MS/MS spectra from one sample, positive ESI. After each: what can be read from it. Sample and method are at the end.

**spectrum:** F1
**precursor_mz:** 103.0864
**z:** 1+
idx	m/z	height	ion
1	62.9294	999
2	59.0608	943	C2H7N2+ (C2H4O lost)
3	60.0448	199	C2H6NO+ (C2H5N lost)
4	58.0656	133	C3H8N+ (CH3NO lost)
5	60.0641	111
6	64.0185	96
7	103.0866	95	C4H11N2O+ (precursor)
8	86.0601	82	C4H8NO+ (NH3 lost)
9	86.0965	81
10	61.0400	78
11	85.0761	69	C4H9N2+ (H2O lost)
12	56.0499	47	C3H6N+ (CH5NO lost)
13	55.0183	33
14	62.0604	31
15	60.0812	26
16	72.0810	22
$$$$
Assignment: C4H11N2O+; most likely C4H10N2O as [M+H]+. No structure assigned. tR 358 s.

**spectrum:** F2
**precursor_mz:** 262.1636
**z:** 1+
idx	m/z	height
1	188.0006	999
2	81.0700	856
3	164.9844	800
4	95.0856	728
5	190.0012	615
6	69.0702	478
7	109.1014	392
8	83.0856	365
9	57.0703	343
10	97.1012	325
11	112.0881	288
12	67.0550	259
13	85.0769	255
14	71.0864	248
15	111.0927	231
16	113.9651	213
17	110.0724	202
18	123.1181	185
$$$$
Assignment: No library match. Formula: undetermined. Low-mass fragments fit 111.0927 C6H11N2+, 109.1014 C8H13+, 97.1012 C7H13+, 95.0856 C7H11+, 85.0769 C4H9N2+, 83.0856 C6H11+, 81.0700 C6H9+, 71.0864 C5H11+, 69.0702 C5H9+, 67.0550 C5H7+, 57.0703 C4H9+. tR 362 s.

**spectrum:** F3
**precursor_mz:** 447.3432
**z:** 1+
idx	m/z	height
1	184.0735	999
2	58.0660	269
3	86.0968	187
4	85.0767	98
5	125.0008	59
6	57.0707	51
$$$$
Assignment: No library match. Formula: undetermined. Low-mass fragments fit 86.0968 C5H12N+, 85.0767 C4H9N2+, 58.0660 C3H8N+, 57.0707 C4H9+. tR 379 s.

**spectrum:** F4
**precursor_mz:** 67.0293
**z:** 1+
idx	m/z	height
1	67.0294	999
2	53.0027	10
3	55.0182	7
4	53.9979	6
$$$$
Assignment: Best ion formula, uncertain: C3H3N2+. Possibly formed in the source. tR 444 s.

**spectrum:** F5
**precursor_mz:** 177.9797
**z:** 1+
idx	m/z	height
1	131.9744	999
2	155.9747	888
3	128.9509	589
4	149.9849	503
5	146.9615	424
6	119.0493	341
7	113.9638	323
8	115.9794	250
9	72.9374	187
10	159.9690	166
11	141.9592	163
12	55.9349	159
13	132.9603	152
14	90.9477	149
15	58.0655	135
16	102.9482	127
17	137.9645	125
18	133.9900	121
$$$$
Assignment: Reads as inorganic or metal-containing ion. tR 475 s.

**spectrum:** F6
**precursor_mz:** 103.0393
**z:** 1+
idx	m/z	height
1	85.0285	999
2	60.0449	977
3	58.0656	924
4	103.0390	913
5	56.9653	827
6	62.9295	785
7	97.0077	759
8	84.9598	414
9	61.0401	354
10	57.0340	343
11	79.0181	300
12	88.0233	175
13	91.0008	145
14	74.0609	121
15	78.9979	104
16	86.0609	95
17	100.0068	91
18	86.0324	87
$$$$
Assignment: C4H7O3+; most likely C4H6O3 as [M+H]+. No structure assigned. Much of the strong signal is not assigned to this ion. tR 513 s.

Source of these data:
Sample origin: Mus musculus
Mass spectrometer: Q-Exactive
Preparation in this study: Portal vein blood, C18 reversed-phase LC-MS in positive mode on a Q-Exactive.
Time: 6 weeks
Medium: high-fat diet
Treatment: air (control)
Latitude and longitude as deposited: 32.84 N, 117.26 W
Genotype: LDLR knockout
Material: portal vein blood
Method: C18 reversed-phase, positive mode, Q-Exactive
Dataset: Mouse Blood Metabolites
